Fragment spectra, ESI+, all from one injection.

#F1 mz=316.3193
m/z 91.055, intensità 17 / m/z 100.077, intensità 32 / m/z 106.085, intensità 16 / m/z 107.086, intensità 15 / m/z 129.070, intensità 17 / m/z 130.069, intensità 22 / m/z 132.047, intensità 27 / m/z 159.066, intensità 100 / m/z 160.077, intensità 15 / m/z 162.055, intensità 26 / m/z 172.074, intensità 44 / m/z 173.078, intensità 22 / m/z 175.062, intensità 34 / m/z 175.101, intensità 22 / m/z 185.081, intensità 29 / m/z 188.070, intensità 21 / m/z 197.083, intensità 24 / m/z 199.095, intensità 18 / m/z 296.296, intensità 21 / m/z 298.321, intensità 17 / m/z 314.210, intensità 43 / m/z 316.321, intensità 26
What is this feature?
Tentative composition C19H42NO2+. Much of the strong signal is not assigned to this ion. tR 406 s.

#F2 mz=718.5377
m/z 104.106, intensità 11 "C5H14NO+" / m/z 123.114, intensità 12 / m/z 125.003, intensità 11 / m/z 162.074, intensità 10 / m/z 184.073, intensità 93 "C5H15NO4P+" / m/z 214.216, intensità 10 "C13H28NO+" / m/z 217.150, intensità 12 / m/z 259.125, intensità 10 / m/z 265.250, intensità 13 "C18H33O+" / m/z 319.162, intensità 10 / m/z 321.232, intensità 34 / m/z 337.280, intensità 13 / m/z 409.219, intensità 10 / m/z 419.194, intensità 10 / m/z 419.253, intensità 10 "C21H40O6P+" / m/z 482.895, intensità 10 / m/z 575.507, intensità 11 / m/z 577.515, intensità 100 "C37H69O4+" / m/z 578.517, intensità 31 / m/z 580.521, intensità 10 / m/z 596.842, intensità 10 / m/z 637.436, intensità 14
What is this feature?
Tentative composition C39H77NO8P+. Likely class: Glycerophospholipids. tR 413 s.

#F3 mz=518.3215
m/z 104.111, intensità 5 / m/z 124.998, intensità 5 "C2H6O4P+" / m/z 133.066, intensità 6 / m/z 146.983, intensità 11 "C4H4O4P+" / m/z 147.991, intensità 5 / m/z 158.928, intensità 5 / m/z 165.030, intensità 6 "C5H10O4P+" / m/z 178.059, intensità 6 / m/z 184.072, intensità 100 "C5H15NO4P+" / m/z 193.083, intensità 5 / m/z 233.066, intensità 5 / m/z 242.285, intensità 9 "C16H36N+" / m/z 249.155, intensità 5 / m/z 264.238, intensità 6 / m/z 291.194, intensità 11 "C18H27O3+" / m/z 313.273, intensità 10 "C19H37O3+" / m/z 314.282, intensità 5 "C22H36N+" / m/z 324.275, intensità 5 / m/z 429.095, intensità 7 / m/z 443.240, intensità 5 / m/z 459.246, intensità 13 "C23H40O7P+ (C3H9N lost)" / m/z 459.337, intensità 6
What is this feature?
Probably LPC 18:3, C26H48NO7P, as [M+H]+. tR 409 s.

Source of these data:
Sample origin: Homo sapiens
Mass spectrometer: maXis
Clinical group: cystic fibrosis
Treatment: culture in medium at set pH
Material: cystic fibrosis sputum
Dose: pH 5.5
Title: WinCF pH Experiment Dec 2015
Keywords: Cystic Fibrosis
Accession: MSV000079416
